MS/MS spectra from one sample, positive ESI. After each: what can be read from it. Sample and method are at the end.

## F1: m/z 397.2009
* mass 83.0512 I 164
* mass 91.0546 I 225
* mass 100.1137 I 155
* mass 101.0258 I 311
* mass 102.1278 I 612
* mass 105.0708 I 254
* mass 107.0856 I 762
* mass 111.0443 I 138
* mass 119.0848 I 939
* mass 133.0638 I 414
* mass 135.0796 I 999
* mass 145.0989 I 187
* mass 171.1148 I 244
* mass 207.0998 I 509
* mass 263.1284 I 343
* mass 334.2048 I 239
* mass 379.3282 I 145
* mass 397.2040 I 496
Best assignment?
Fragments: 135.0796 C9H11O+, 119.0848 C9H11+, 107.0856 C8H11+. Ion formula probably C24H29O5+. (p = 0.58). Retention 7.0 min.
Ranked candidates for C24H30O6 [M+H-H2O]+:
Dimethyldibenzylidene sorbitol, Cc1ccc(C2OC3COC(c4ccc(C)c(C)c4)OC3C(C(O)CO)O2)cc1C: 0.10
Cc1cc(C)cc(C2OC3COC(c4cc(C)cc(C)c4)OC3C(C(O)CO)O2)c1: 0.03
none of these: 0.87

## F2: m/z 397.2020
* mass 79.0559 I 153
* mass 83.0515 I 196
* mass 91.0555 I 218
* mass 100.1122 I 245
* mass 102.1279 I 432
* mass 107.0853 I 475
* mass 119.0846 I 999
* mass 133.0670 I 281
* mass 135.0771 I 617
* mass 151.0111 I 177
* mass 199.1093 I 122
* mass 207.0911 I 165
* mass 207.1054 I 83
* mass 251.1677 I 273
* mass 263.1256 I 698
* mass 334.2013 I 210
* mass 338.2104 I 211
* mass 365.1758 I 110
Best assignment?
Mass differences fit CH4O to 365.1758. Fragments with one fitting formula: 107.0853 C8H11+, 102.1279 C6H16N+, 100.1122 C6H14N+, 91.0555 C7H7+. Possible markers: 91.0555 (benzyl or tropylium). Retention 7.1 min.

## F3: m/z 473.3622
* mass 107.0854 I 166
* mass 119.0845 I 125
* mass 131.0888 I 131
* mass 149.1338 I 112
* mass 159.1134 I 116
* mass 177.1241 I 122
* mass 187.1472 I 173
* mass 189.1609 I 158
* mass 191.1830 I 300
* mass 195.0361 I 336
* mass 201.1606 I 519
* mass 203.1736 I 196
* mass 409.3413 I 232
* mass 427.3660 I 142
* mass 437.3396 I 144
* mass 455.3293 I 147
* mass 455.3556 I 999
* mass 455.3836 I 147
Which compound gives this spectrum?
Fragment formulas: 455.3556 C30H47O3+, 187.1472 C14H19+. C30H49O4+; most likely C30H48O4 as [M+H]+. No structure assigned. Much of the strong signal is not assigned to this ion. Retention 7.1 min.

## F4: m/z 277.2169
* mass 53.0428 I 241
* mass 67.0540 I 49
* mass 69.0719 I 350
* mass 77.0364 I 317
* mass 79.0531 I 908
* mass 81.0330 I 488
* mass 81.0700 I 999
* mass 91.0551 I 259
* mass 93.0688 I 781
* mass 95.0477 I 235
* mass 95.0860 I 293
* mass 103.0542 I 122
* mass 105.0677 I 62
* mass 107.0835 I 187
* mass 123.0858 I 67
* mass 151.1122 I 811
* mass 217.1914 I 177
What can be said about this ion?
Formula candidates: C18H29O2+, score 0.77. If C18H29O2+: main product ions: 151.1122 C10H15O+, 81.0700 C6H9+, 79.0531 C6H7+. Retention 7.3 min.

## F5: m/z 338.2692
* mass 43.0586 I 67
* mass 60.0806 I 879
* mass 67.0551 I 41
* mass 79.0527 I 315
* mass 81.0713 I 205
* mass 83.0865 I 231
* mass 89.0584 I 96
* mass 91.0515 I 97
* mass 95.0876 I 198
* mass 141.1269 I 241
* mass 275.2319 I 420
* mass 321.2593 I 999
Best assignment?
Peaks explained: 141.1269 C9H17O+, 60.0806 C3H10N+. The ion is C20H36NO3+. Much of the strong signal is not assigned to this ion. Retention 7.0 min.

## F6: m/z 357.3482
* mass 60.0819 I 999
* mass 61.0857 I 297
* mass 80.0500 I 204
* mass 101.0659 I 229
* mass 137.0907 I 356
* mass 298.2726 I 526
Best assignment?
Ion formula probably C21H45N2O2+. A better scan would help confirm this. (p = 0.68). Retention 7.3 min.

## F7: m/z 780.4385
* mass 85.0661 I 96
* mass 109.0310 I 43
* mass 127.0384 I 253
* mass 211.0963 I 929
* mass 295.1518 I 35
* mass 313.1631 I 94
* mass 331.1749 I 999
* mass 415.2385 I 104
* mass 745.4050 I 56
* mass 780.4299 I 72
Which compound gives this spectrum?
Peaks explained: 331.1749 C16H27O7+, 211.0963 C11H15O4+, 127.0384 C6H7O3+. C37H66NO16+; most likely C37H62O16 as [M+NH4]+. No structure assigned. (p = 0.99). Retention 7.2 min.
Ranked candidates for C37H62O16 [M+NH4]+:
CC(C)CC(=O)OC1C(CO)OC(OC2(CO)OC(CO)C(OC(=O)CC(C)C)C2OC(=O)CC(C)C)C(OC(=O)CC(C)C)C1OC(=O)CC(C)C: 0.28
CC(C)CC(=O)OCC1OC(COC(=O)CC(C)C)(OC2OC(CO)C(OC(=O)CC(C)C)C(OC(=O)CC(C)C)C2OC(=O)CC(C)C)C(O)C1O: 0.09
CC(C)CC(=O)OCC1OC(CO)(OC2OC(CO)C(OC(=O)CC(C)C)C(O)C2OC(=O)CC(C)C)C(OC(=O)CC(C)C)C1OC(=O)CC(C)C: 0.05
CC(C)CC(=O)OCC1OC(OC2(CO)OC(COC(=O)CC(C)C)C(OC(=O)CC(C)C)C2OC(=O)CC(C)C)C(OC(=O)CC(C)C)C(O)C1O: 0.04
none of these: 0.54

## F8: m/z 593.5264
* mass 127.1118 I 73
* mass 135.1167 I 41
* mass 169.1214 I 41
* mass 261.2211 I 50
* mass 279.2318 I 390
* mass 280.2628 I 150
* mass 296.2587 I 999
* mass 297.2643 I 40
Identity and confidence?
Formula candidates: C36H69N2O4+, score 0.46. Retention 7.0 min.

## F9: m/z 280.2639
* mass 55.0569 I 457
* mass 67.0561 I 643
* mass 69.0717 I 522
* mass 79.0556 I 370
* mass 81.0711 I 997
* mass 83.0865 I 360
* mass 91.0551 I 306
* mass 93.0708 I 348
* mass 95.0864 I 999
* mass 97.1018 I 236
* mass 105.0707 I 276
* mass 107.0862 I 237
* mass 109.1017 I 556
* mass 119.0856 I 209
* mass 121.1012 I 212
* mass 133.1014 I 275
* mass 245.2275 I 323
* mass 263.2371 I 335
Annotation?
The ion is C18H34NO+. (p = 1.00). Retention 7.1 min.

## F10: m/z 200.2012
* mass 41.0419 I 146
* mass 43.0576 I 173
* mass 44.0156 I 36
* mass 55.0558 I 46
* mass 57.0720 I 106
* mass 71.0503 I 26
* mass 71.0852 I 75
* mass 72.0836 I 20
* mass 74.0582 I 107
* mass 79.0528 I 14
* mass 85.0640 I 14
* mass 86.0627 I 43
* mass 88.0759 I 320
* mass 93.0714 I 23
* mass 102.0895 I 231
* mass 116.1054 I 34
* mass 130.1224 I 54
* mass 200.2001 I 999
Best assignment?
The ion is C12H26NO+. A better scan would help confirm this. Retention 7.1 min.

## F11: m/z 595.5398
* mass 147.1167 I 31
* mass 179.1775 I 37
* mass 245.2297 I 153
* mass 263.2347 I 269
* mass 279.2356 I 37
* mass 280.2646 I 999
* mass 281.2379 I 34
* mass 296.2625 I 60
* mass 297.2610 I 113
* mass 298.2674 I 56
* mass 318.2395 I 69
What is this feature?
Peaks explained: 280.2646 C18H34NO+, 263.2347 C13H31N2O3+. Ion formula probably C36H71N2O4+. (p = 0.65). Retention 7.0 min.

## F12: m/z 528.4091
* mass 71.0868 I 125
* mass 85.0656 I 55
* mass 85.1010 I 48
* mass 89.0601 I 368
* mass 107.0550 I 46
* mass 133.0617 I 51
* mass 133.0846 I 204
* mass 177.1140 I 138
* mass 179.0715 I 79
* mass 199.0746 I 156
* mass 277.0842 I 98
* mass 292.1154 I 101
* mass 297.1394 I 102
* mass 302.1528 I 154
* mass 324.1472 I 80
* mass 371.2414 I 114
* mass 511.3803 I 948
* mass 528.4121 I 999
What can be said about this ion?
C26H58NO9+; most likely C26H54O9 as [M+NH4]+. No structure assigned. A better scan would help confirm this. (p = 0.92). Retention 7.2 min.
Ranked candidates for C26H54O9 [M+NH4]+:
CCCCCCCCCCOCCOCCOCCOCCOCCOCCOCCOCCO: 0.47
none of these: 0.53

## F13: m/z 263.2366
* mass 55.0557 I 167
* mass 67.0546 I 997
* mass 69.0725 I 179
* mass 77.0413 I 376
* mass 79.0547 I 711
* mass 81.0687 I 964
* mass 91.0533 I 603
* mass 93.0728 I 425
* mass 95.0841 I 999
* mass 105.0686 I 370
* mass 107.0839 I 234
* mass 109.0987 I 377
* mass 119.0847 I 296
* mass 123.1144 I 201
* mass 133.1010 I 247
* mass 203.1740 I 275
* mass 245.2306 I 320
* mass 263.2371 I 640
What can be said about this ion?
The ion is C18H31O+. Another ion of the same compound would help confirm this. (p = 0.97). Retention 7.1 min.

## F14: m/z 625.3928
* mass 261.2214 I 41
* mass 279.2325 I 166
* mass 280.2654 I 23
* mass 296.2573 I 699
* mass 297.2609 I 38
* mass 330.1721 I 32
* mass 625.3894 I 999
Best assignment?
Ion formula probably C32H58NaO10+. Another ion of the same compound would help confirm this. Retention 7.1 min.

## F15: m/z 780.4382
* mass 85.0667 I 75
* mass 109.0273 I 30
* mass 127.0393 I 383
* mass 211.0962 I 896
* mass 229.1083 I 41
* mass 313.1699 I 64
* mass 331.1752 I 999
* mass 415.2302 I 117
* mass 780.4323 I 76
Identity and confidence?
Fragments: 331.1752 C16H27O7+, 229.1083 C11H17O5+, 211.0962 C11H15O4+, 127.0393 C6H7O3+. C37H66NO16+; most likely C37H62O16 as [M+NH4]+. No structure assigned. Likely class: Saccharolipids. (p = 0.99). Retention 7.2 min.
Ranked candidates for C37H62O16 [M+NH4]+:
CC(C)CC(=O)OC1C(CO)OC(OC2(CO)OC(CO)C(OC(=O)CC(C)C)C2OC(=O)CC(C)C)C(OC(=O)CC(C)C)C1OC(=O)CC(C)C: 0.28
CC(C)CC(=O)OCC1OC(COC(=O)CC(C)C)(OC2OC(CO)C(OC(=O)CC(C)C)C(OC(=O)CC(C)C)C2OC(=O)CC(C)C)C(O)C1O: 0.09
CC(C)CC(=O)OCC1OC(CO)(OC2OC(CO)C(OC(=O)CC(C)C)C(O)C2OC(=O)CC(C)C)C(OC(=O)CC(C)C)C1OC(=O)CC(C)C: 0.05
CC(C)CC(=O)OCC1OC(OC2(CO)OC(COC(=O)CC(C)C)C(OC(=O)CC(C)C)C2OC(=O)CC(C)C)C(OC(=O)CC(C)C)C(O)C1O: 0.04
none of these: 0.54

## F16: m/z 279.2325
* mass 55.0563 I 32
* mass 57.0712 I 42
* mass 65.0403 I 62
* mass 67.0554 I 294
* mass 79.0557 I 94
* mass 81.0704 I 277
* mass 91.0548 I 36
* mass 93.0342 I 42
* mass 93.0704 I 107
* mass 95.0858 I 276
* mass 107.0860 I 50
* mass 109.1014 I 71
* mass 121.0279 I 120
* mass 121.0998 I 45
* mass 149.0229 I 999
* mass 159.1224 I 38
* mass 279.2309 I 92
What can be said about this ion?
Fragments: 95.0858 C7H11+, 81.0704 C6H9+, 67.0554 C5H7+. The ion is C18H31O2+. Retention 7.2 min.

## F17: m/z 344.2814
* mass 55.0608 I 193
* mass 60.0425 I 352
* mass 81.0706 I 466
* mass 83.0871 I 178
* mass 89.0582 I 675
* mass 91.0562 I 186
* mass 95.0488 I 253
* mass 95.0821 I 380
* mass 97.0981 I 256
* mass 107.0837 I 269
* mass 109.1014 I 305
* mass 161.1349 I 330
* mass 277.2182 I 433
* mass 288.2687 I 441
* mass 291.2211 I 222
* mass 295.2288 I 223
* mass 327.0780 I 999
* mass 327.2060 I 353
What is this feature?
Main product ions: 277.2182 C18H29O2+, 109.1014 C8H13+, 95.0488 C6H7O+, 81.0706 C6H9+. Ion formula probably C19H38NO4+. Much of the strong signal is not assigned to this ion. Retention 7.2 min.

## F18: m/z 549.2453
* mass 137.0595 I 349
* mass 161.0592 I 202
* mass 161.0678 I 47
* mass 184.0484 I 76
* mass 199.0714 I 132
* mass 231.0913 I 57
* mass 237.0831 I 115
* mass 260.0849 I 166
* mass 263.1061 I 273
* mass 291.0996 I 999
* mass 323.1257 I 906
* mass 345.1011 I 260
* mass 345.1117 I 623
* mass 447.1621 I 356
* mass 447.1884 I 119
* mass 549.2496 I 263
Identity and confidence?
[M+Na]+ of C30H38O8; best candidate, uncertain: COc1cc(C2Oc3c(OC)cc(C=CCOC(=O)CC(C)C)cc3C2COC(=O)CC(C)C)ccc1O. (p = 0.70). Retention 7.1 min.
Ranked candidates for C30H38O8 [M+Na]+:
COc1cc(C2Oc3c(OC)cc(C=CCOC(=O)CC(C)C)cc3C2COC(=O)CC(C)C)ccc1O: 0.70
none of these: 0.30

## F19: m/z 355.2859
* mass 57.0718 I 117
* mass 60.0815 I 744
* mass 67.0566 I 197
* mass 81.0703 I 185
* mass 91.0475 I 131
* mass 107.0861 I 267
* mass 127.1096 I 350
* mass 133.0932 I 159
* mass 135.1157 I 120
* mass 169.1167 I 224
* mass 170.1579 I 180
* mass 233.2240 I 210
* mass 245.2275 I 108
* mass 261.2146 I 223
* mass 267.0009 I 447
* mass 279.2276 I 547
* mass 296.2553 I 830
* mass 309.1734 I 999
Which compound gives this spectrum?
Ion formula probably C21H39O4+. A better scan would help confirm this. Much of the strong signal is not assigned to this ion. Retention 7.3 min.

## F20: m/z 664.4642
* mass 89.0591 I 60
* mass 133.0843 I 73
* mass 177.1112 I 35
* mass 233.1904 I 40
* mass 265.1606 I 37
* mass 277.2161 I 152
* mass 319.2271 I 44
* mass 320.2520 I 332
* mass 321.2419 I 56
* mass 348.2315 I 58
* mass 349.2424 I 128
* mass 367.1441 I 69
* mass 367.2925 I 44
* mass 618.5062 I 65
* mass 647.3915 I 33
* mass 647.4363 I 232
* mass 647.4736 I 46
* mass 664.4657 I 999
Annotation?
Fragments: 647.4363 C34H63O11+, 277.2161 C18H29O2+. Ion formula probably C34H66NO11+. (p = 0.58). Retention 7.1 min.

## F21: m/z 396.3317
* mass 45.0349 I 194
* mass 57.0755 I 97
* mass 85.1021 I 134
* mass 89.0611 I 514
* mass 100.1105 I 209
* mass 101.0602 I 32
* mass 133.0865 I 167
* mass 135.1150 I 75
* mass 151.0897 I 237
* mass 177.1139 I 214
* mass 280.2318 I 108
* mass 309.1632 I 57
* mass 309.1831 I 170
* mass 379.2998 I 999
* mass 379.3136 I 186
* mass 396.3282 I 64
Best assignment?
Ion formula probably C20H46NO6+. A better scan would help confirm this. Retention 7.3 min.

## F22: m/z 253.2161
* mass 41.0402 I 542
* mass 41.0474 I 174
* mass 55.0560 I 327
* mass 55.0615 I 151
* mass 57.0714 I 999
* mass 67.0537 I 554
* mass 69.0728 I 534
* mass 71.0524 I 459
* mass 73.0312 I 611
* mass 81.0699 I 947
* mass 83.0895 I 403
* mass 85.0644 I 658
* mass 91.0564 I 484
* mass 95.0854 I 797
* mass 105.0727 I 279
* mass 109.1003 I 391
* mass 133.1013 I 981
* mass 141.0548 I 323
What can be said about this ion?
The ion is C16H29O2+. Retention 7.1 min.

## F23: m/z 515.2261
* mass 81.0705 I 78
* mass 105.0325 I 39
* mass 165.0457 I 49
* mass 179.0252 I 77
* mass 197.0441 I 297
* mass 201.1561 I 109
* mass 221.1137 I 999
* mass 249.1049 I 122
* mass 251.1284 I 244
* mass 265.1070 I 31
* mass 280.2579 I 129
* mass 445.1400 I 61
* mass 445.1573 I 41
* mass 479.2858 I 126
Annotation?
Fragment formulas: 251.1284 C14H19O4+, 221.1137 C11H18NaO3+, 197.0441 C9H9O5+, 81.0705 C6H9+. Ion formula probably C26H36NaO9+. (p = 0.63). Retention 7.2 min.

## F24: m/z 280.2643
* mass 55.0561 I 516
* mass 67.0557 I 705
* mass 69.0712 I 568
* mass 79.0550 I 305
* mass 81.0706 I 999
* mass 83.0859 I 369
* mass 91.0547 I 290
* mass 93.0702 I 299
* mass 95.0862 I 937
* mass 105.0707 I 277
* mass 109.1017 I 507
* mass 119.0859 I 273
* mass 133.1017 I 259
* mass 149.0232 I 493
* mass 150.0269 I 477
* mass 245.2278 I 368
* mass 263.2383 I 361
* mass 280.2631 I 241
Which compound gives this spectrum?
Assigned ions: 95.0862 C7H11+, 81.0706 C6H9+. The ion is C18H34NO+. Likely class: Fatty Acyls. (p = 1.00). Retention 7.0 min.

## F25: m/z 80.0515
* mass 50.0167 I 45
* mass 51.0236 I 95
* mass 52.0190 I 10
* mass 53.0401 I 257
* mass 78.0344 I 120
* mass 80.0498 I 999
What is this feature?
The ion is C5H6N+. Retention 7.2 min.

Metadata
Source given for the study: unidentified soil organisms
Instrument: TripleTOF 5600
Material: soil
Method: positive mode, TripleTOF 5600
Study: Nitrogen deposition soil samples
MassIVE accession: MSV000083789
